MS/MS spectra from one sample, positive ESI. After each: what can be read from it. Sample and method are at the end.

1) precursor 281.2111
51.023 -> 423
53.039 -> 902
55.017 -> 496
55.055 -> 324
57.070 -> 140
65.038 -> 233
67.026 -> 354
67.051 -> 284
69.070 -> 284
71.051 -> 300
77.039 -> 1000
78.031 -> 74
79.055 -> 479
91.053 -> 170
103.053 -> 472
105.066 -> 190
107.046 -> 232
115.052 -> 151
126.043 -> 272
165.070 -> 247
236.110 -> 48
Best ion formula, uncertain: C17H29O3+. (p = 0.64). Eluted at 2.3 min.
Possible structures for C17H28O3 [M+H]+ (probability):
Dihydropanaxacol, CCCCCCCC(O)C(O)CC#CC#CC(O)CC (0.36)
other (0.64)
Peaks:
103.053: C8H7+
91.053: C7H7+
79.055: C6H7+
77.039: C6H5+
69.070: C5H9+
65.038: C5H5+
57.070: C4H9+
55.055: C4H7+
55.017: C3H3O+
53.039: C4H5+
51.023: C4H3+

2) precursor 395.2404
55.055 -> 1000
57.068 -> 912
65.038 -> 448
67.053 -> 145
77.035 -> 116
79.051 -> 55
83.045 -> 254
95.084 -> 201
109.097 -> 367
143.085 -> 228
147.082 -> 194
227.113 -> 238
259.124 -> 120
Low-mass fragments fit 57.068 C4H9+, 55.055 C4H7+. Formula: undetermined. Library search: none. Eluted at 2.3 min.

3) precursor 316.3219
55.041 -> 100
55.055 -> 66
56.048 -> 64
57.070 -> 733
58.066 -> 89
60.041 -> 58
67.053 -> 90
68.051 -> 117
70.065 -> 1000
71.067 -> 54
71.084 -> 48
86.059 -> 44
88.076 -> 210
Tentatively 2-[2-hydroxyethyl(pentadecyl)amino]ethanol, CCCCCCCCCCCCCCCN(CCO)CCO or a related isomer (C19H41NO2, [M+H]+). Likely class: Organonitrogen compounds. (p = 0.55). Eluted at 2.3 min.
Possible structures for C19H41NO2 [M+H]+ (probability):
2-[2-hydroxyethyl(pentadecyl)amino]ethanol, CCCCCCCCCCCCCCCN(CCO)CCO (0.55)
other (0.45)
Peaks:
88.076: C4H10NO+
86.059: C4H8NO+
71.084: C5H11+
70.065: C4H8N+
68.051: C4H6N+
67.053: C5H7+
58.066: C3H8N+
57.070: C4H9+
56.048: C3H6N+
55.055: C4H7+

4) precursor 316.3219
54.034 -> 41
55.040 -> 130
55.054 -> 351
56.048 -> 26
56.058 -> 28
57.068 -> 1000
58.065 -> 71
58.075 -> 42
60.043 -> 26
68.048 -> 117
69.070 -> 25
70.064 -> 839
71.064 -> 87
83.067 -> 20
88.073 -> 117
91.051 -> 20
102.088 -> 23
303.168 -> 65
Tentatively 2-[2-hydroxyethyl(pentadecyl)amino]ethanol, CCCCCCCCCCCCCCCN(CCO)CCO or a related isomer (C19H41NO2, [M+H]+). (p = 0.56). Eluted at 2.3 min.
Possible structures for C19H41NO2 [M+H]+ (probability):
2-[2-hydroxyethyl(pentadecyl)amino]ethanol, CCCCCCCCCCCCCCCN(CCO)CCO (0.56)
other (0.44)
Peaks:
70.064: C4H8N+
68.048: C4H6N+
58.065: C3H8N+
57.068: C4H9+
55.054: C4H7+
54.034: C3H4N+

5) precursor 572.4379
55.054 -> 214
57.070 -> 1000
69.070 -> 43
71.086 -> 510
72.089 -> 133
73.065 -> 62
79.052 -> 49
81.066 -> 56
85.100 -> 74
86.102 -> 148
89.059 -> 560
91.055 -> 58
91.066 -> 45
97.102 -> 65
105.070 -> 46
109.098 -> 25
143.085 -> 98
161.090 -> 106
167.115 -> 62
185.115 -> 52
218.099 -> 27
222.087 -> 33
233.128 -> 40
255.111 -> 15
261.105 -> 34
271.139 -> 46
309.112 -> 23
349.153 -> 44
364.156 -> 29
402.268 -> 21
Tentatively CCCCCCCCCCOCCOCCOCCOCCOCCOCCOCCOCCOCCO or a related isomer (C28H58O10, [M+NH4]+). Likely class: Organooxygen compounds. (p = 0.55). Eluted at 2.3 min.
Possible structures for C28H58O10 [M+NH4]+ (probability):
CCCCCCCCCCOCCOCCOCCOCCOCCOCCOCCOCCOCCO (0.55)
other (0.45)
Peaks:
271.139: C10H23O8+
185.115: C10H17O3+
143.085: C11H11+
105.070: C8H9+
97.102: C7H13+
91.055: C7H7+
89.059: C4H9O2+
85.100: C6H13+
73.065: C4H9O+
71.086: C5H11+
69.070: C5H9+
57.070: C4H9+
55.054: C4H7+

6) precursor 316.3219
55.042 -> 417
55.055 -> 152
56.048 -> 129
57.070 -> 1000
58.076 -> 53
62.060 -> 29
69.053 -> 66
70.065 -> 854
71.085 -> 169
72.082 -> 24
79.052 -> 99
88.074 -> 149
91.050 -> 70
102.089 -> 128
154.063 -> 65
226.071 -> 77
Tentatively 2-[2-hydroxyethyl(pentadecyl)amino]ethanol, CCCCCCCCCCCCCCCN(CCO)CCO or a related isomer (C19H41NO2, [M+H]+). (p = 0.53). Eluted at 2.3 min.
Possible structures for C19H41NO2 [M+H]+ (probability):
2-[2-hydroxyethyl(pentadecyl)amino]ethanol, CCCCCCCCCCCCCCCN(CCO)CCO (0.53)
other (0.47)
Peaks:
88.074: C4H10NO+
71.085: C5H11+
70.065: C4H8N+
57.070: C4H9+
55.055: C4H7+

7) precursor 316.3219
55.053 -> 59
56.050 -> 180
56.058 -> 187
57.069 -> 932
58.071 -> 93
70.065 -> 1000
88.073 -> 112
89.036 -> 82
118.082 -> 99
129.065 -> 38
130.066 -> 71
Tentatively 2-[2-hydroxyethyl(pentadecyl)amino]ethanol, CCCCCCCCCCCCCCCN(CCO)CCO or a related isomer (C19H41NO2, [M+H]+). Likely class: Organonitrogen compounds. (p = 0.54). Eluted at 2.3 min.
Possible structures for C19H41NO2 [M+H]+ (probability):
2-[2-hydroxyethyl(pentadecyl)amino]ethanol, CCCCCCCCCCCCCCCN(CCO)CCO (0.54)
other (0.46)
Peaks:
70.065: C4H8N+
57.069: C4H9+
56.050: C3H6N+
55.053: C4H7+

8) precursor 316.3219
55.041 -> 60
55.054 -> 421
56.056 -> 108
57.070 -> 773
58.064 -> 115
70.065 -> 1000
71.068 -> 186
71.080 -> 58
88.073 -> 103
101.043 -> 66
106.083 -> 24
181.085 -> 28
Tentatively 2-[2-hydroxyethyl(pentadecyl)amino]ethanol, CCCCCCCCCCCCCCCN(CCO)CCO or a related isomer (C19H41NO2, [M+H]+). Likely class: Organonitrogen compounds. (p = 0.54). Eluted at 2.3 min.
Possible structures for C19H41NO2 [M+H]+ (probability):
2-[2-hydroxyethyl(pentadecyl)amino]ethanol, CCCCCCCCCCCCCCCN(CCO)CCO (0.54)
other (0.46)
Peaks:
70.065: C4H8N+
58.064: C3H8N+
57.070: C4H9+
55.054: C4H7+

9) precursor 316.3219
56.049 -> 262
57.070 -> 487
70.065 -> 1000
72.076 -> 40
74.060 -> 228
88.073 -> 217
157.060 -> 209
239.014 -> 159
Likely formula C19H41NO2 ([M+H]+, ion C19H42NO2+). (p = 0.86). Eluted at 2.3 min.
Possible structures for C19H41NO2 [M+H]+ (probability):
2-[2-hydroxyethyl(pentadecyl)amino]ethanol, CCCCCCCCCCCCCCCN(CCO)CCO (0.33)
other (0.67)
Peaks:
74.060: C3H8NO+
70.065: C4H8N+
57.070: C4H9+
56.049: C3H6N+

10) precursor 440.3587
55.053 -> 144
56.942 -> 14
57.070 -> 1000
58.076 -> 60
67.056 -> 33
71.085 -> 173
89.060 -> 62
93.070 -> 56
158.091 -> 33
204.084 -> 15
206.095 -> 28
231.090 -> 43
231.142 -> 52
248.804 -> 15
Likely formula C22H46O7 ([M+NH4]+, ion C22H50NO7+). Likely class: Organooxygen compounds. (p = 0.83). Eluted at 2.3 min.
Possible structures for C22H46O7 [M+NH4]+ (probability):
CCCCCCCCCCOCCOCCOCCOCCOCCOCCO (0.50)
other (0.50)
Peaks:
93.070: C7H9+
89.060: C4H9O2+
71.085: C5H11+
57.070: C4H9+
55.053: C4H7+

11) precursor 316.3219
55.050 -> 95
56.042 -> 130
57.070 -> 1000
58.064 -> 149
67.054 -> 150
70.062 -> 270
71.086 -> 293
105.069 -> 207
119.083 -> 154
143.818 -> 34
Composition C19H42NO2+; not identified further. This scan alone may not settle the call. (p = 0.94). Eluted at 2.3 min.
Peaks:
71.086: C5H11+
67.054: C5H7+
57.070: C4H9+

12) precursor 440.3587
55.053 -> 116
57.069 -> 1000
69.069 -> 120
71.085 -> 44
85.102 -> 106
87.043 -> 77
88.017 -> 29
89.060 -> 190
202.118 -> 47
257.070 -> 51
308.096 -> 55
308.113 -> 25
Likely formula C22H46O7 ([M+NH4]+, ion C22H50NO7+). Likely class: Organooxygen compounds. (p = 0.82). Eluted at 2.3 min.
Possible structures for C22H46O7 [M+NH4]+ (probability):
CCCCCCCCCCOCCOCCOCCOCCOCCOCCO (0.50)
other (0.50)
Peaks:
89.060: C4H9O2+
87.043: C4H7O2+
85.102: C6H13+
71.085: C5H11+
69.069: C5H9+
57.069: C4H9+
55.053: C4H7+

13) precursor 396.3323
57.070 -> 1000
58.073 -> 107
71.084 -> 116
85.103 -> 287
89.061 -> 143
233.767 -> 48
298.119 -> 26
Likely formula C20H42O6 ([M+NH4]+, ion C20H46NO6+). Likely class: Organooxygen compounds. (p = 0.74). Eluted at 2.3 min.
Possible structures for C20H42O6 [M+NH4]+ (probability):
2-[2-[2-[2-(2-decoxyethoxy)ethoxy]ethoxy]ethoxy]ethanol, CCCCCCCCCCOCCOCCOCCOCCOCCO (0.10)
other (0.90)
Peaks:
89.061: C4H9O2+
71.084: C5H11+
57.070: C4H9+

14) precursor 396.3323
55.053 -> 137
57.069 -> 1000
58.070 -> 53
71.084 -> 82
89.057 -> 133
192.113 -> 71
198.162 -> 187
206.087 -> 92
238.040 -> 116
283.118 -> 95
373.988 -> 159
Likely formula C20H42O6 ([M+NH4]+, ion C20H46NO6+). This scan alone may not settle the call. (p = 0.71). Eluted at 2.4 min.
Possible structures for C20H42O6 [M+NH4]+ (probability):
2-[2-[2-[2-(2-decoxyethoxy)ethoxy]ethoxy]ethoxy]ethanol, CCCCCCCCCCOCCOCCOCCOCCOCCO (0.27)
2-[2-[12-[2-(2-hydroxyethoxy)ethoxy]dodecoxy]ethoxy]ethanol, OCCOCCOCCCCCCCCCCCCOCCOCCO (0.06)
other (0.67)
Peaks:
57.069: C4H9+
55.053: C4H7+

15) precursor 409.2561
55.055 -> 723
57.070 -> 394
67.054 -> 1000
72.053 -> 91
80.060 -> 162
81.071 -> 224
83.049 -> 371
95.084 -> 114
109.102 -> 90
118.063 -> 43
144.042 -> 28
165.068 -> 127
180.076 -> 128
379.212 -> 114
Formula candidates: C23H37O6+ 0.59. The first would be C23H36O6 as [M+H]+. If C23H37O6+: fragment formulas: 379.212 C21H31O6+, 165.068 C13H9+, 109.102 C8H13+, 95.084 C7H11+, 83.049 C5H7O+, 81.071 C6H9+, 67.054 C5H7+, 57.070 C4H9+, 55.055 C4H7+. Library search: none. Eluted at 2.4 min.

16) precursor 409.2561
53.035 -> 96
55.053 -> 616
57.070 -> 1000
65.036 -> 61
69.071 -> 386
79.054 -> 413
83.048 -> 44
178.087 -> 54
Low-mass fragments fit 69.071 C5H9+, 57.070 C4H9+, 55.053 C4H7+. Formula: undetermined. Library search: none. Eluted at 2.4 min.

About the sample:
Organism or sample type: Antarctic bacteria
Instrument: Agilent QTOF
Study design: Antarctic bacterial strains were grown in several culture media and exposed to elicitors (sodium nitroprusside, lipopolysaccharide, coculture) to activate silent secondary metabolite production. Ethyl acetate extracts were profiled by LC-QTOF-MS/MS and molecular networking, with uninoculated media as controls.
Run details: treatment: lipopolysaccharide (LPS); medium: CGA
Study: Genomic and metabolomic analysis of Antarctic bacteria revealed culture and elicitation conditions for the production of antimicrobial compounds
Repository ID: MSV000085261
